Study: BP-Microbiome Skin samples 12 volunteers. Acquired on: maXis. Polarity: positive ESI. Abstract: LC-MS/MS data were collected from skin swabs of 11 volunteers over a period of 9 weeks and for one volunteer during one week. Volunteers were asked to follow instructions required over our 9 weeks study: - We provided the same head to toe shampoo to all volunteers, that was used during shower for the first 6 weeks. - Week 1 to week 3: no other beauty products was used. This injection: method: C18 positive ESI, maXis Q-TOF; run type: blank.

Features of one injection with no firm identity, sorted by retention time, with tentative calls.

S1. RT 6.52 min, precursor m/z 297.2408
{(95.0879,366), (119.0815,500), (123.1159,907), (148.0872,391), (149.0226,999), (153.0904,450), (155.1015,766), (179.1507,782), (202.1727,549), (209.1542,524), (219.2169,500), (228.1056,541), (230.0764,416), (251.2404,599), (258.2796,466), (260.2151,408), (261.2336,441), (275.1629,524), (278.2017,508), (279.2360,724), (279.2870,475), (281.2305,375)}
Best ion formula, uncertain: C18H33O3+. A better scan would help confirm this. Much of the strong signal is not assigned to this ion.

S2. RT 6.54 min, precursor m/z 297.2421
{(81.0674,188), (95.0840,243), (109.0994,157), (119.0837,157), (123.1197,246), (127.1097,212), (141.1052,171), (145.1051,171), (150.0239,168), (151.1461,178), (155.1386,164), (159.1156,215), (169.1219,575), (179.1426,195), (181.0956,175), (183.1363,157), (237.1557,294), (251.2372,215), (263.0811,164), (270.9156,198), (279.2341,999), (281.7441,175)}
Composition C18H33O3+; not identified further. Much of the strong signal is not assigned to this ion.

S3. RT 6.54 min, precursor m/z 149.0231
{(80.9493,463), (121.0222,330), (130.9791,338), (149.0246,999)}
Best ion formula, uncertain: C8H5O3+. A better scan would help confirm this.

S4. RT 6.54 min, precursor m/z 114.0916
{(97.0637,373) C6H9O+, (101.9495,45), (114.0917,999) C6H12NO+ (precursor)}
Best ion formula, uncertain: C6H12NO+. A better scan would help confirm this. (p = 0.86)

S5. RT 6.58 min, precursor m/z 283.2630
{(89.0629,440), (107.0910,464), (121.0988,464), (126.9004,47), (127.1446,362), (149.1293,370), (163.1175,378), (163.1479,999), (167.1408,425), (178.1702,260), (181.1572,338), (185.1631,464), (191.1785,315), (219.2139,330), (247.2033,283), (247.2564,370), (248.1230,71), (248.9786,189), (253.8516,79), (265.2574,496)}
Composition C18H35O2+; not identified further. A better scan would help confirm this. Much of the strong signal is not assigned to this ion.

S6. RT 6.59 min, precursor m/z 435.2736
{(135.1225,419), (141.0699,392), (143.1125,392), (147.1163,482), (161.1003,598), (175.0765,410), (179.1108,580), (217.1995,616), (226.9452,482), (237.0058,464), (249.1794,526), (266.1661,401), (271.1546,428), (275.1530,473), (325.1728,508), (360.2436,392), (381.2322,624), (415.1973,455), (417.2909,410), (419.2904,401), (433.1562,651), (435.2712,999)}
Mass differences fit C2H5NO2 to 360.2436. Low-mass fragments fit 141.0699 C11H9+. Formula: undetermined. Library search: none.

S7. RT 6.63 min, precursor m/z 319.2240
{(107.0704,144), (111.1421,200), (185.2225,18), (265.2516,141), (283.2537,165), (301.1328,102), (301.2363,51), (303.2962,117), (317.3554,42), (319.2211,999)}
Best ion formula, uncertain: C18H32NaO3+. This ion alone may not settle the call.

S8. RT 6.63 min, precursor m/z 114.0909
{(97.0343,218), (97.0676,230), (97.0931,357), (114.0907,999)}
Best ion formula, uncertain: C6H12NO+.

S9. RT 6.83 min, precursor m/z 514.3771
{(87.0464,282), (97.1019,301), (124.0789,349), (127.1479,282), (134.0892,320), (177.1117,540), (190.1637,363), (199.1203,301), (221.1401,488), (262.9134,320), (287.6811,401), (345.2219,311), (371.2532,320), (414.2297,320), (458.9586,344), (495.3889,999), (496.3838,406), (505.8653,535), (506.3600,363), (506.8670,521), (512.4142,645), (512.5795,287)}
Low-mass fragments fit 127.1479 C9H19+, 97.1019 C7H13+. Formula: undetermined. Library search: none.

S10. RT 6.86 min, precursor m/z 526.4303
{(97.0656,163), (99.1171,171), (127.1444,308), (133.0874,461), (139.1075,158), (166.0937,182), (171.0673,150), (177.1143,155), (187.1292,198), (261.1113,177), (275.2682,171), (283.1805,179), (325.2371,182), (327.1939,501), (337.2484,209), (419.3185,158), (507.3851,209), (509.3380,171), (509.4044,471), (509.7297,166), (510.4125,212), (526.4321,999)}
Best ion formula, uncertain: C27H60NO8+. A better scan would help confirm this.

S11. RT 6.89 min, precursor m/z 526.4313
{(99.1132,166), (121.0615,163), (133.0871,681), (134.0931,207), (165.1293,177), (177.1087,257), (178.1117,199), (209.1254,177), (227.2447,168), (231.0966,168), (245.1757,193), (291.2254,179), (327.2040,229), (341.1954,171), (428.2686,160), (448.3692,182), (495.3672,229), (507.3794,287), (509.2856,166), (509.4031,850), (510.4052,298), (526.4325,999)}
Best ion formula, uncertain: C27H60NO8+. A better scan would help confirm this.

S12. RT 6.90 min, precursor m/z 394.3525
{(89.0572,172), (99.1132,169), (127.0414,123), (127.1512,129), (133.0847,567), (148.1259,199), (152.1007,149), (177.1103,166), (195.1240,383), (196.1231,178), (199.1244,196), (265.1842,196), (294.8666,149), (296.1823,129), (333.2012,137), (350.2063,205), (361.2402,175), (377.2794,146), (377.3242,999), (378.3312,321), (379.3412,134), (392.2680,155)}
Composition C21H48NO5+; not identified further. A better scan would help confirm this.

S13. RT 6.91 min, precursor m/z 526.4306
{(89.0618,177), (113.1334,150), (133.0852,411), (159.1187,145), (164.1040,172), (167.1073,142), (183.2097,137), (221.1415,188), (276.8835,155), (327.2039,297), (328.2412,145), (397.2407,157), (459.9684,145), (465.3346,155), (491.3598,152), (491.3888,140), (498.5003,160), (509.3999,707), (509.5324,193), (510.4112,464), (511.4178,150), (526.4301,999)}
Best ion formula, uncertain: C27H60NO8+. A better scan would help confirm this.

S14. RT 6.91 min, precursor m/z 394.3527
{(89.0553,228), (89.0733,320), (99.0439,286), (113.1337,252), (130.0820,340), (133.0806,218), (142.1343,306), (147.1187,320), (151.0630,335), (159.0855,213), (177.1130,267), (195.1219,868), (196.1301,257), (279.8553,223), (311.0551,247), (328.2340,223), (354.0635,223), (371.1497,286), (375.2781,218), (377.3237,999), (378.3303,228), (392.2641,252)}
Composition C21H48NO5+; not identified further. A better scan would help confirm this. Much of the strong signal is not assigned to this ion.

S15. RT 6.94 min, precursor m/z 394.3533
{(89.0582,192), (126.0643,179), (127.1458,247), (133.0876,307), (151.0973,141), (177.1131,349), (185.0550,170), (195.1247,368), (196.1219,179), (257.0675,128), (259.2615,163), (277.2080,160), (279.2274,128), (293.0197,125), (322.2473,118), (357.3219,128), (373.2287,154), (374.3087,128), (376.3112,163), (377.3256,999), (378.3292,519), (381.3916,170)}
Composition C21H48NO5+; not identified further. A better scan would help confirm this.

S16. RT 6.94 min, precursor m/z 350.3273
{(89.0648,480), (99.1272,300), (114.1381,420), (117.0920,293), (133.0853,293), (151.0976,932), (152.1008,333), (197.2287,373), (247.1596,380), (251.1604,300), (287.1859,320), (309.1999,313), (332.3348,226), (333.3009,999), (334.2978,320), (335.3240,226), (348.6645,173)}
Best ion formula, uncertain: C19H44NO4+.

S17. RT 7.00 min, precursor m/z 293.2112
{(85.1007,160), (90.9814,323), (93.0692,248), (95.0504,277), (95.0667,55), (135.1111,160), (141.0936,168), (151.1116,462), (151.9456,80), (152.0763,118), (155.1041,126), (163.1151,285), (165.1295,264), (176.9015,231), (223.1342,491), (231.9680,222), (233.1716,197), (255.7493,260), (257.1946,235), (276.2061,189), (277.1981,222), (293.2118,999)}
Best ion formula, uncertain: C18H29O3+. A better scan would help confirm this.

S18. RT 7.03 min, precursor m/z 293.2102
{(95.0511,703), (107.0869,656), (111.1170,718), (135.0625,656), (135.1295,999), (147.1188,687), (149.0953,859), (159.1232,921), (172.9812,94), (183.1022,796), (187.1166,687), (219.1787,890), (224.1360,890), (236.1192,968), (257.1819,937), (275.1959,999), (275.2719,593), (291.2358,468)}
Low-mass fragments fit 111.1170 C8H15+, 107.0869 C8H11+. Formula: undetermined. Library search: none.

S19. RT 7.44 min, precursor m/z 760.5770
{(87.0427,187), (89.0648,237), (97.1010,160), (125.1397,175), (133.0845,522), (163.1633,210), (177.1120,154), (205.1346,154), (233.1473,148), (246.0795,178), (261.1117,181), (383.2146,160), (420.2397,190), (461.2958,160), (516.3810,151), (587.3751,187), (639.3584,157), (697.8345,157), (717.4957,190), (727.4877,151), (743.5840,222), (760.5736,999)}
Best ion formula, uncertain: C38H82NO13+. A better scan would help confirm this.

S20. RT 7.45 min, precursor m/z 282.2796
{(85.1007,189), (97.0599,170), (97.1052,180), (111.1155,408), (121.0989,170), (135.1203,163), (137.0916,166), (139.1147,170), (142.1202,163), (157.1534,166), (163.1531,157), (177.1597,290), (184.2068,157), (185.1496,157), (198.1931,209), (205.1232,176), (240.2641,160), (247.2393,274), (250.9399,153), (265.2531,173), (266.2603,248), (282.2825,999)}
Mass differences fit NH3 to 265.2531. Low-mass fragments fit 111.1155 C8H15+, 85.1007 C6H13+. Formula: undetermined. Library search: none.

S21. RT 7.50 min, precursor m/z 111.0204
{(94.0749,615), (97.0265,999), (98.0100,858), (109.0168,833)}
Best ion formula, uncertain: C2H8O3P+. A better scan would help confirm this. Much of the strong signal is not assigned to this ion.

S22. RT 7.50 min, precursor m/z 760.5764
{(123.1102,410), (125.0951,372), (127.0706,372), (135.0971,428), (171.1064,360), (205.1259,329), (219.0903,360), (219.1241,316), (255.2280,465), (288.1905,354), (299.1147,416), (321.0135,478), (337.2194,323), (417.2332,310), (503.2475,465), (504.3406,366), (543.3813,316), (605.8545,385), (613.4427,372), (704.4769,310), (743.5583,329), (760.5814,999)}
Best ion formula, uncertain: C38H82NO13+. A better scan would help confirm this. Much of the strong signal is not assigned to this ion.
